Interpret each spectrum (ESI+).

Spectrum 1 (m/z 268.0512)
164.9884:100[C5H6KN2S+] 268.0514:75[C9H15KN3O2S+ precursor] 137.0459:58 180.9833:55[C5H6KN2OS+ (C4H9NO lost)] 132.0768:38[C4H10N3O2+] 169.9858:22 224.0628:12[C8H15KN3S+ (CO2 lost)] 208.0305:11[C7H11KN3S+ (C2H4O2 lost)] 194.0145:11[C6H9KN3S+ (C3H6O2 lost)] 210.8938:10
Likely Ergothioneine, C[N+](C)(C)C(Cc1cnc([S-])[nH]1)C(=O)O (C9H15N3O2S, [M+K]+). Another ion of the same compound would help confirm this. RT 0.3 min.

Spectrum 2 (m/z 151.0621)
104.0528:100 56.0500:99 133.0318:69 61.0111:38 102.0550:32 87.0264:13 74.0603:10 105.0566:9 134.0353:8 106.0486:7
Likely Methionine, CSCCC(N)C(=O)O (C5H11NO2S, [M+H]+). The selected precursor is its M+1 isotope peak. RT 0.3 min.

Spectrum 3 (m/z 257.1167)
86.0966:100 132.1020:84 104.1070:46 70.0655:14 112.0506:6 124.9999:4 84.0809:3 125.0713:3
By mass alone: 132.1020 C6H14NO2+, 112.0506 C4H6N3O+, 104.1070 C5H14NO+, 86.0966 C5H12N+, 70.0655 C4H8N+. Possible markers: 104.1070 (choline). Ranked ion formulas (unconfirmed): C8H21N2O5S+ (71% of fragment height). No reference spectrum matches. RT 0.4 min.

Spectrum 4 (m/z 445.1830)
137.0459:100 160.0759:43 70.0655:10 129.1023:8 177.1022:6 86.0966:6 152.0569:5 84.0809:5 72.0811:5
By mass alone: 137.0459 C5H5N4O+, 129.1023 C6H13N2O+, 86.0966 C5H12N+, 70.0655 C4H8N+. Ranked ion formulas (unconfirmed): C20H25N6O6+ (97% of fragment height). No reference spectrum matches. RT 0.4 min.

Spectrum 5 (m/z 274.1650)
71.0495:100[C4H7O+] 274.1644:95[C13H24NO5+ precursor] 86.0966:92[C5H12N+] 84.0810:46[C5H10N+] 85.0286:37[C4H5O2+] 70.0655:37[C4H8N+] 157.1339:34 72.0811:30[C4H10N+] 129.1023:29 144.1020:23[C7H14NO2+]
Likely the lipid CAR 6:1;O (C13H23NO5, [M+H]+). RT 0.6 min.

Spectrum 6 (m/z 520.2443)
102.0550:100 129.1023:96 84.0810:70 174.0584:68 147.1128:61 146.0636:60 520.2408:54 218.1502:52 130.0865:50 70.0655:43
By mass alone: 147.1128 C6H15N2O2+, 130.0865 C6H12NO2+, 129.1023 C6H13N2O+, 102.0550 C4H8NO2+, 84.0810 C5H10N+, 70.0655 C4H8N+. Possible markers: 84.0810 (lysine or pipecolate immonium), 70.0655 (proline immonium). Formula: undetermined. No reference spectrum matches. RT 0.6 min.

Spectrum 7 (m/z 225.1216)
225.1212:100[C9H18N2NaO3+ precursor] 120.0808:37[C8H10N+] 84.0809:29[C5H10N+] 121.0844:20 70.0656:15[C4H8N+] 86.0967:13[C5H12N+] 209.1279:12 167.0903:12 129.1025:12[C6H13N2O+ (C3H5NaO2 lost)] 113.0706:6[C5H9N2O+]
Best ion formula, uncertain: C9H18N2NaO3+. Another ion of the same compound would help confirm this. RT 0.8 min.

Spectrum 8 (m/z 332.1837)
86.0966:100[C5H12N+] 203.1390:12[C9H19N2O3+] 70.0655:11[C4H8N+] 72.0811:9[C4H10N+] 243.1340:8[C11H19N2O4+ (C3H7NO2 lost)] 84.0811:7[C5H10N+] 84.0447:5[C4H6NO+] 213.0757:5[C10H13O5+] 129.0552:5[C6H9O3+] 129.1022:4[C6H13N2O+]
Best ion formula, uncertain: C14H26N3O6+. RT 0.8 min.

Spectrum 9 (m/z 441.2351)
70.0655:100[C4H8N+] 86.0967:45[C5H12N+] 110.0713:29[C5H8N3+] 84.0810:29[C5H10N+] 84.0445:23[C4H6NO+] 129.1024:19[C6H13N2O+] 183.1492:18[C10H19N2O+] 187.1445:18[C9H19N2O2+] 187.1078:11[C8H15N2O3+] 72.0810:10[C4H10N+]
Best ion formula, uncertain: C20H33N4O7+. Another ion of the same compound would help confirm this. RT 0.9 min.

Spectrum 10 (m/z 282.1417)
282.1423:100[C11H21N3NaO4+ precursor] 72.0811:94[C4H10N+] 70.0655:81[C4H8N+] 129.1022:74[C6H13N2O+] 86.0966:62[C5H12N+] 84.0809:46[C5H10N+] 120.0810:44[C8H10N+] 166.0866:29[C9H12NO2+] 148.0765:22[C9H10NO+] 60.0449:20[C2H6NO+]
Best ion formula, uncertain: C11H21N3NaO4+. Another ion of the same compound would help confirm this. RT 0.9 min.

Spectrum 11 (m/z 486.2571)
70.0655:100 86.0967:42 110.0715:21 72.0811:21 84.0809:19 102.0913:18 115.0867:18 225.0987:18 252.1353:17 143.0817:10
By mass alone: 143.0817 C6H11N2O2+, 115.0867 C5H11N2O+, 110.0715 C5H8N3+, 102.0913 C5H12NO+, 86.0967 C5H12N+, 84.0809 C5H10N+, 72.0811 C4H10N+, 70.0655 C4H8N+. Possible markers: 110.0715 (histidine immonium), 86.0967 (leucine or isoleucine immonium), 84.0809 (lysine or pipecolate immonium). Formula: undetermined. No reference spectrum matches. RT 1.0 min.

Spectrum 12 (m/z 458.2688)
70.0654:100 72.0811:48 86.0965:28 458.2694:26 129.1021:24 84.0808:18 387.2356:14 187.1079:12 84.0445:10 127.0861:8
By mass alone: 129.1021 C6H13N2O+, 86.0965 C5H12N+, 84.0808 C5H10N+, 84.0445 C4H6NO+, 72.0811 C4H10N+, 70.0654 C4H8N+. Possible markers: 86.0965 (leucine or isoleucine immonium), 84.0808 (lysine or pipecolate immonium), 70.0654 (proline immonium). Ranked ion formulas (unconfirmed): C22H40N3O5S+ (94% of fragment height). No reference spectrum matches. RT 1.0 min.

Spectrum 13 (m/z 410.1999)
297.1163:100[C10H18N4NaO5+] 410.2026:81[C16H29N5NaO6+ precursor] 72.0811:59[C4H10N+] 86.0967:58[C5H12N+] 70.0654:54[C4H8N+] 120.0807:52[C8H10N+] 84.0810:50[C5H10N+] 129.1020:39[C6H13N2O+] 84.0445:31[C4H6NO+] 188.0704:26[C11H10NO2+]
Best ion formula, uncertain: C16H29N5NaO6+. Another ion of the same compound would help confirm this. RT 1.0 min.

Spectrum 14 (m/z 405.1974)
70.0655:100[C4H8N+] 84.0810:50[C5H10N+] 72.0813:46[C4H10N+] 86.0967:44[C5H12N+] 129.1024:41[C6H13N2O+] 110.0711:32[C5H8N3+] 120.0807:24[C8H10N+] 74.0606:14[C3H8NO+] 84.0445:12[C4H6NO+] 159.0766:12[C6H11N2O3+]
C16H29N4O8+; most likely C16H28N4O8 as [M+H]+. No structure assigned. Class: Polypeptides. RT 1.1 min.

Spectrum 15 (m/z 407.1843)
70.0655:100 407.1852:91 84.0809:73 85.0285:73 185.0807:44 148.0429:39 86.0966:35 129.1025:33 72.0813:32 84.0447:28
By mass alone: 129.1025 C6H13N2O+, 86.0966 C5H12N+, 85.0285 C4H5O2+, 84.0809 C5H10N+, 84.0447 C4H6NO+, 72.0813 C4H10N+, 70.0655 C4H8N+. Possible markers: 86.0966 (leucine or isoleucine immonium), 84.0809 (lysine or pipecolate immonium), 84.0447 (glutamate or glutamine fragment). Ranked ion formulas (unconfirmed): C17H31N2O7S+ (97% of fragment height). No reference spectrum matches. RT 1.2 min.

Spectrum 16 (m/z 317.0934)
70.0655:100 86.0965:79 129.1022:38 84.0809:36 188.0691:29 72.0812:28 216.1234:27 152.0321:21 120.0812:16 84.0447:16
By mass alone: 129.1022 C6H13N2O+, 120.0812 C8H10N+, 86.0965 C5H12N+, 84.0809 C5H10N+, 84.0447 C4H6NO+, 72.0812 C4H10N+, 70.0655 C4H8N+. Possible markers: 120.0812 (phenylalanine immonium), 86.0965 (leucine or isoleucine immonium), 84.0809 (lysine or pipecolate immonium). Ranked ion formulas (unconfirmed): C14H18N2NaO3S+ (87% of fragment height). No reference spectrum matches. RT 1.5 min.

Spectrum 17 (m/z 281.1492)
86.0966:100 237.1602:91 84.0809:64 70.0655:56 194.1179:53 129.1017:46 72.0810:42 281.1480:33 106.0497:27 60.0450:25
Neutral losses: CO2 to 237.1602. Ranked ion formulas (unconfirmed): C14H21N2O4+ (97% of fragment height). If right, neutral C14H20N2O4, [M+H]+. If C14H21N2O4+: peaks explained: 237.1602 C13H21N2O2+, 194.1179 C11H16NO2+, 129.1017 C6H13N2O+, 106.0497 C3H8NO3+, 86.0966 C5H12N+, 84.0809 C5H10N+, 72.0810 C4H10N+, 70.0655 C4H8N+, 60.0450 C2H6NO+. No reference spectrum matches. RT 1.6 min.

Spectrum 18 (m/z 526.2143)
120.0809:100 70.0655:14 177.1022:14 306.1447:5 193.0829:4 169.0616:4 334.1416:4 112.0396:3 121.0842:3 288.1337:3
By mass alone: 120.0809 C8H10N+, 70.0655 C4H8N+. Possible markers: 120.0809 (phenylalanine immonium). Formula: undetermined. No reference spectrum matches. RT 1.8 min.

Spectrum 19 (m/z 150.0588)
122.0194:100 104.0530:63[C4H10NS+ (CH2O2 lost)] 56.0500:62[C3H6N+ (C2H6O2S lost)] 133.0319:47[C5H9O2S+ (NH3 lost)] 99.0034:27 128.0194:24 61.0111:19[C2H5S+ (C3H7NO2 lost)] 102.0552:19[C4H8NO2+ (CH4S lost)] 132.0037:17 87.0264:10[C4H7S+ (CH5NO2 lost)]
[M+H]+ of C5H11NO2S; best candidate, uncertain: Methionine, CSCCC(N)C(=O)O. RT 1.9 min.
Ranked candidates for C5H11NO2S [M+H]+: Methionine, CSCCC(N)C(=O)O (0.62) | other (0.38)

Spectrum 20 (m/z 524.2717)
70.0655:100[C4H8N+] 86.0967:56[C5H12N+] 72.0811:55[C4H10N+] 524.2685:45[C22H39N5NaO8+ precursor] 129.1022:35[C6H13N2O+] 84.0809:33[C5H10N+] 84.0445:25[C4H6NO+] 74.0603:24[C3H8NO+] 282.1424:23 110.0714:21[C5H8N3+]
Best ion formula, uncertain: C22H39N5NaO8+. Another ion of the same compound would help confirm this. RT 2.1 min.

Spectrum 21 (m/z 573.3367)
70.0655:100[C4H8N+] 86.0965:69[C5H12N+] 573.3369:33[C24H45N8O8+ precursor] 84.0810:33[C5H10N+] 129.1023:33[C6H13N2O+] 72.0810:29[C4H10N+] 185.0924:20[C8H13N2O3+] 175.1190:16[C6H15N4O2+] 84.0446:12[C4H6NO+] 102.0552:11[C4H8NO2+]
Best ion formula, uncertain: C24H45N8O8+. RT 2.2 min.

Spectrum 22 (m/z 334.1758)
70.0655:100[C4H8N+] 188.0707:43[C11H10NO2+] 263.1389:35[C14H19N2O3+ (C3H5NO lost)] 86.0966:27[C5H12N+] 141.1023:26[C7H13N2O+] 169.0973:17[C8H13N2O2+] 72.0811:14[C4H10N+] 120.0808:11[C8H10N+] 146.0602:11[C9H8NO+] 84.0810:10[C5H10N+]
Likely Ala-Pro-Phe, CC(N)C(=O)N1CCCC1C(=O)NC(Cc1ccccc1)C(=O)O or a close isomer (C17H23N3O4, [M+H]+). RT 2.3 min.
Ranked candidates for C17H23N3O4 [M+H]+: Ala-Pro-Phe, CC(N)C(=O)N1CCCC1C(=O)NC(Cc1ccccc1)C(=O)O (0.73) | other (0.27)

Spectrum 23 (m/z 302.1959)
99.0805:100[C6H11O+] 302.1958:95[C15H28NO5+ precursor] 81.0701:49[C6H9+] 86.0966:23[C5H12N+] 85.0285:20[C4H5O2+] 72.0811:15[C4H10N+] 156.0769:14 70.0655:14[C4H8N+] 60.0813:12[C3H10N+] 173.1287:12
C15H28NO5+; most likely C15H27NO5 as [M+H]+. No structure assigned. RT 2.5 min.
Ranked candidates for C15H27NO5 [M+H]+: CC1CCCC(CC(=O)OC(CC(=O)[O-])C[N+](C)(C)C)O1 (in silico) (0.12) | other (0.88)

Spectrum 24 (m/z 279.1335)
120.0809:100[C8H10N+] 166.0864:60[C9H12NO2+] 86.0602:17[C4H8NO+] 114.0551:14[C5H8NO2+] 86.0965:10[C5H12N+] 121.0842:4 70.0655:4 129.1023:4 84.0809:3
Likely 2-(2-acetamidopropanoylamino)-3-phenylpropanoic acid, CC(=O)NC(C)C(=O)NC(Cc1ccccc1)C(=O)O or a close isomer (C14H18N2O4, [M+H]+). RT 2.6 min.
Ranked candidates for C14H18N2O4 [M+H]+: 2-(2-acetamidopropanoylamino)-3-phenylpropanoic acid, CC(=O)NC(C)C(=O)NC(Cc1ccccc1)C(=O)O (0.73) | other (0.27)

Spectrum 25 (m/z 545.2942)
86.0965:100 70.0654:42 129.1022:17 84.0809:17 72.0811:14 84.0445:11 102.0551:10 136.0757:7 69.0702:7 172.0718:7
By mass alone: 172.0718 C6H10N3O3+, 136.0757 C8H10NO+, 129.1022 C6H13N2O+, 102.0551 C4H8NO2+, 86.0965 C5H12N+, 84.0809 C5H10N+, 84.0445 C4H6NO+, 72.0811 C4H10N+, 70.0654 C4H8N+, 69.0702 C5H9+. Possible markers: 86.0965 (leucine or isoleucine immonium), 84.0809 (lysine or pipecolate immonium), 70.0654 (proline immonium). Formula: undetermined. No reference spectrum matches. RT 2.8 min.

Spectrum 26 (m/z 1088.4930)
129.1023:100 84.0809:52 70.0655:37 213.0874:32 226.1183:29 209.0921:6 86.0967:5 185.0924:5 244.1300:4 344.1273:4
By mass alone: 129.1023 C6H13N2O+, 86.0967 C5H12N+, 84.0809 C5H10N+, 70.0655 C4H8N+. Possible markers: 84.0809 (lysine or pipecolate immonium), 70.0655 (proline immonium). Formula: undetermined. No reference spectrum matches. RT 2.8 min.

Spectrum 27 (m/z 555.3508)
70.0655:100[C4H8N+] 86.0966:64[C5H12N+] 120.0809:37[C8H10N+] 169.0974:34[C8H13N2O2+] 282.1809:33[C14H24N3O3+] 211.1441:28[C11H19N2O2+] 129.1024:25[C6H13N2O+] 72.0811:21[C4H10N+] 84.0811:18[C5H10N+] 183.1495:17[C10H19N2O+]
Best ion formula, uncertain: C26H47N6O7+. RT 2.9 min.

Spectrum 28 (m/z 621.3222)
621.3221:100[C27H46N6NaO9+ precursor] 322.1736:59 506.2951:54[C23H41N5NaO6+] 70.0654:45[C4H8N+] 86.0965:42[C5H12N+] 435.2575:32 389.2529:26 393.2109:19 437.2009:16 72.0811:14[C4H10N+]
C27H46N6NaO9+; most likely C27H46N6O9 as [M+Na]+. No structure assigned. RT 3.0 min.

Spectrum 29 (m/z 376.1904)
104.0529:100[C4H10NS+] 70.0655:77[C4H8N+] 263.1396:45[C14H19N2O3+] 86.0966:25[C5H12N+] 56.0500:18[C3H6N+] 120.0808:12[C8H10N+] 229.1549:10[C11H21N2O3+] 183.1495:9[C10H19N2O+] 211.1442:7[C11H19N2O2+] 132.1022:5[C6H14NO2+]
C16H30N3O5S+; most likely C16H29N3O5S as [M+H]+. No structure assigned. Class: Carboxylic acids and derivatives. A better scan would help confirm this. RT 3.1 min.

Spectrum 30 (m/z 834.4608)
70.0655:100[C4H8N+] 227.1028:64[C10H15N2O4+] 86.0965:58[C5H12N+] 199.1077:41[C9H15N2O3+] 340.1875:26 185.1646:23[C10H21N2O+] 72.0811:19[C4H10N+] 213.1602:18[C11H21N2O2+] 521.2593:13 102.0549:10[C4H8NO2+]
Best ion formula, uncertain: C40H64N7O12+. RT 3.3 min.
